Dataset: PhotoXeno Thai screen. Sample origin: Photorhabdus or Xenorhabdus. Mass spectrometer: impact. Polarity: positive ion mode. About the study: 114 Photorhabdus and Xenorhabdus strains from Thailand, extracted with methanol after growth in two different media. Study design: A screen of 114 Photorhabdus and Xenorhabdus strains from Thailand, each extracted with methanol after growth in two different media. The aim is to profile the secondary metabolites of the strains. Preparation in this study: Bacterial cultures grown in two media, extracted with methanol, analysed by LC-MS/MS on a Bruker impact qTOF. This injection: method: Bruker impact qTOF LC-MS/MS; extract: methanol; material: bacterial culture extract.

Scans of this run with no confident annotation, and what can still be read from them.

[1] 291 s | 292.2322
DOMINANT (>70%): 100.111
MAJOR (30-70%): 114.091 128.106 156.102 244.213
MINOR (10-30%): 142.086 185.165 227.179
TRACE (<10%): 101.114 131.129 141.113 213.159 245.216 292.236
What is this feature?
By mass alone: 131.129 C5H15N4+, 100.111 C6H14N+. Ranked ion formulas (unconfirmed): C12H30N5O3+, score 0.10.

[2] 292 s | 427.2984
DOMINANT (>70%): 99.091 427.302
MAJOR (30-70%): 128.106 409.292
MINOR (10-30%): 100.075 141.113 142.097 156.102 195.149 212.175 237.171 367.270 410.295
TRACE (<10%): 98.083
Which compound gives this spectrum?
Fragment formulas: 409.292 C20H37N6O3+, 367.270 C19H35N4O3+, 128.106 C7H14NO+, 99.091 C5H11N2+. [M+H]+ of C20H38N6O4; probably leupeptin, CC(=O)NC(CC(C)C)C(=O)NC(CC(C)C)C(=O)NC(C=O)CCCNC(=N)N or a near isomer. Class: Carboxylic acids and derivatives.
Structure candidates for C20H38N6O4 [M+H]+, most likely first: leupeptin, CC(=O)NC(CC(C)C)C(=O)NC(CC(C)C)C(=O)NC(C=O)CCCNC(=N)N (24%) | Acetyl-leucyl-isoleucyl-argininal, CCC(C)C(NC(=O)C(CC(C)C)NC(C)=O)C(=O)NC(C=O)CCCNC(=N)N (3%) | not listed (73%)

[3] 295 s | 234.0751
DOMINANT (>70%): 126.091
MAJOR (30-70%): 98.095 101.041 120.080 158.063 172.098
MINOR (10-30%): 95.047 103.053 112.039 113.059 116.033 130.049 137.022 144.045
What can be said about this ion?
Best ion formula, uncertain: C12H12NO4+. A better scan would help confirm this.

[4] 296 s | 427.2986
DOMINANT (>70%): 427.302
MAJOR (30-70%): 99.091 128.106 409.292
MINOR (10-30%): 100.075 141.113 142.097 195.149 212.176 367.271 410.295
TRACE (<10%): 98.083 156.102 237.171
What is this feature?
Losses from the precursor: H2O to 409.292. [M+H]+ of C20H38N6O4; probably leupeptin, CC(=O)NC(CC(C)C)C(=O)NC(CC(C)C)C(=O)NC(C=O)CCCNC(=N)N or a near isomer.
Structure candidates for C20H38N6O4 [M+H]+, most likely first: leupeptin, CC(=O)NC(CC(C)C)C(=O)NC(CC(C)C)C(=O)NC(C=O)CCCNC(=N)N (24%) | Acetyl-leucyl-isoleucyl-argininal, CCC(C)C(NC(=O)C(CC(C)C)NC(C)=O)C(=O)NC(C=O)CCCNC(=N)N (3%) | not listed (73%)

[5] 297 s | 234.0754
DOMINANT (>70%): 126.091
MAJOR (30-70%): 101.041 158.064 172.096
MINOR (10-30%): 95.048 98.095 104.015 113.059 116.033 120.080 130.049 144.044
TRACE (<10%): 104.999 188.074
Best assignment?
Best ion formula, uncertain: C12H12NO4+. A better scan would help confirm this.

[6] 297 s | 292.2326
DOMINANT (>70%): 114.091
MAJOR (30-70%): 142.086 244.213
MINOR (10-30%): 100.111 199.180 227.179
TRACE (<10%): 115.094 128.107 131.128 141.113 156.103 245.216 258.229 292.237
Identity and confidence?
By mass alone: 131.128 C5H15N4+, 100.111 C6H14N+. Ranked ion formulas (unconfirmed): C12H30N5O3+, score 0.11.

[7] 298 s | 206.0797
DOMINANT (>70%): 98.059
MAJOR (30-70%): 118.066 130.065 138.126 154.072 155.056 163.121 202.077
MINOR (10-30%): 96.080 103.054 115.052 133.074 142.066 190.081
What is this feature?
Likely formula C11H11NO3 ([M+H]+, ion C11H12NO3+).

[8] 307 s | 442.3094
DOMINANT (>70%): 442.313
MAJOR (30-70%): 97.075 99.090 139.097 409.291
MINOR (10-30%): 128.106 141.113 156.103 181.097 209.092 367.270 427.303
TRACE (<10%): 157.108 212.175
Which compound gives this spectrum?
By mass alone: 156.103 C8H14NO2+, 99.090 C5H11N2+.

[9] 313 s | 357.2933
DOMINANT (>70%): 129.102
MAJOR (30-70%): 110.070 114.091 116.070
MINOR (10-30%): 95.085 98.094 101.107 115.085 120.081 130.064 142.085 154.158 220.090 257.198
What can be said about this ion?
By mass alone: 154.158 C10H20N+, 116.070 C5H10NO2+, 115.085 C5H11N2O+, 101.107 C5H13N2+, 98.094 C6H12N+.

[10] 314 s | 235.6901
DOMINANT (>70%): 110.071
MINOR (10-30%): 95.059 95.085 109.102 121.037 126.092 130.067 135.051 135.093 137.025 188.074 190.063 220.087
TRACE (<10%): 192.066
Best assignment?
No confident match or formula.

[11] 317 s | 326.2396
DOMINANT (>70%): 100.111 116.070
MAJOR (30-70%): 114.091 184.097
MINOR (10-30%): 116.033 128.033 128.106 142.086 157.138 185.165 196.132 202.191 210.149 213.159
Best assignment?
By mass alone: 116.070 C5H10NO2+, 116.033 C4H6NO3+, 100.111 C6H14N+. Ranked ion formulas (unconfirmed): C17H32N3O3+, score 0.12.

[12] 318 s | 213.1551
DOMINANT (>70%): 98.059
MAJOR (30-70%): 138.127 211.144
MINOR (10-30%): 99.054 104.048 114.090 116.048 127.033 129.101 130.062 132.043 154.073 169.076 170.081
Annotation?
No confident match or formula.

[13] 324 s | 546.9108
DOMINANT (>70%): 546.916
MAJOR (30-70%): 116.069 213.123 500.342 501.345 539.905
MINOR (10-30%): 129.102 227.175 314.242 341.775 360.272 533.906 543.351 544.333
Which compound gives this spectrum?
By mass alone: 116.069 C5H10NO2+.

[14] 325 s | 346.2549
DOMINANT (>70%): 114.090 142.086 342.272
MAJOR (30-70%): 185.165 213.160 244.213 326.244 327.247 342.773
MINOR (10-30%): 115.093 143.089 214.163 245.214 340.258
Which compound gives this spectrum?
Unassigned.

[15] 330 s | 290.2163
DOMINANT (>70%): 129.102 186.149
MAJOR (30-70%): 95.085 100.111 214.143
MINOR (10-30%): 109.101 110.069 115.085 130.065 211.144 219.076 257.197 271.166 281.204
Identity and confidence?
By mass alone: 115.085 C5H11N2O+, 100.111 C6H14N+.

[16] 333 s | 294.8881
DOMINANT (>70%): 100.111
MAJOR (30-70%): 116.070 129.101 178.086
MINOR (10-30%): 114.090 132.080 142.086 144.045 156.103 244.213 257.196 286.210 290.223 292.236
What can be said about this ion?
No annotation.

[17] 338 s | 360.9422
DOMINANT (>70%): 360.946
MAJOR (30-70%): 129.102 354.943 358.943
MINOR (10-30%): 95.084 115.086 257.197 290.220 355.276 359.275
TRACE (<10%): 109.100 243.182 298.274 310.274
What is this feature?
By mass alone: 115.086 C5H11N2O+.

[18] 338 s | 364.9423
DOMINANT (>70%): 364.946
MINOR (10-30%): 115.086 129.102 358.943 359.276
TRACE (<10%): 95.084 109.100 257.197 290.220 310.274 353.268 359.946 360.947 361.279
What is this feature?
By mass alone: 115.086 C5H11N2O+.

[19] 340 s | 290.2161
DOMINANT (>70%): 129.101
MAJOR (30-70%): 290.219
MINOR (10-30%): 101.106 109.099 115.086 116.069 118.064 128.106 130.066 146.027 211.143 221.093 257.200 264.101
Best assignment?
By mass alone: 116.069 C5H10NO2+, 115.086 C5H11N2O+, 101.106 C5H13N2+.

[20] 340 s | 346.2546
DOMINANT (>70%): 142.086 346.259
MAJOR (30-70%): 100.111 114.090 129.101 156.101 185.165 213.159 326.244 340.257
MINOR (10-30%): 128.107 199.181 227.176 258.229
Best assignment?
By mass alone: 100.111 C6H14N+.

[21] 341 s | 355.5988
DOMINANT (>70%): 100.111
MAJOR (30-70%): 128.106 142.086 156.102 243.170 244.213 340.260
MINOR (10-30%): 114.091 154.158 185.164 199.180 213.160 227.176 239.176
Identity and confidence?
By mass alone: 154.158 C10H20N+, 100.111 C6H14N+.

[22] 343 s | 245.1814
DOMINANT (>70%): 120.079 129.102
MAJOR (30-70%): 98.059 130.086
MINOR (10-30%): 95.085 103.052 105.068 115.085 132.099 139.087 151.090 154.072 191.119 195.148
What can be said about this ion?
By mass alone: 115.085 C5H11N2O+.

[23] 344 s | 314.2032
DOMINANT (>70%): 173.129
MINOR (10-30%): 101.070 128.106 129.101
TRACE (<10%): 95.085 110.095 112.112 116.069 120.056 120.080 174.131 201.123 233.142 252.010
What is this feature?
Best ion formula, uncertain: C15H28N3O4+. The call may need more than this one scan.

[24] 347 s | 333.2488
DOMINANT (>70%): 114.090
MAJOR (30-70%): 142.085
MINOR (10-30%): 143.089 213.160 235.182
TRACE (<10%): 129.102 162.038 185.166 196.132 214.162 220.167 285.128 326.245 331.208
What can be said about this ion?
Ranked ion formulas (unconfirmed): C20H33N2O2+, score 0.16.

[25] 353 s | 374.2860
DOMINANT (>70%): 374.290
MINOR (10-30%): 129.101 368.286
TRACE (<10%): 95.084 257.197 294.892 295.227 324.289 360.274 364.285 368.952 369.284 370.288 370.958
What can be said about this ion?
Not annotated.

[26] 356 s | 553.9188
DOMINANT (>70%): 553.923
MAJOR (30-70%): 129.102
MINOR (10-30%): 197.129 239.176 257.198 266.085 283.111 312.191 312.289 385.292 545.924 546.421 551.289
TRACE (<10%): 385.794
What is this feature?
No confident match or formula.

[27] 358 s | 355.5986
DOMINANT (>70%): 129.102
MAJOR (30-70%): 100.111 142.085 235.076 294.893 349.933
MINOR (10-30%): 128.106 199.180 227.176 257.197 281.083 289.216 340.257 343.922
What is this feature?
By mass alone: 100.111 C6H14N+.

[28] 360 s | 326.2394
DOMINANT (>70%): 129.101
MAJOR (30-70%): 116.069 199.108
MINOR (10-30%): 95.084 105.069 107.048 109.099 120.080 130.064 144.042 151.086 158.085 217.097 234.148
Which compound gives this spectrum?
By mass alone: 116.069 C5H10NO2+. Ranked ion formulas (unconfirmed): C17H32N3O3+, score 0.10.

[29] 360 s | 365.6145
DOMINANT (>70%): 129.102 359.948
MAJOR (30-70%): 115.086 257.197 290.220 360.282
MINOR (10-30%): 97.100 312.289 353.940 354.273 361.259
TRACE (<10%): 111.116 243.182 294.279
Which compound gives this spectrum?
By mass alone: 115.086 C5H11N2O+, 111.116 C8H15+, 97.100 C7H13+.
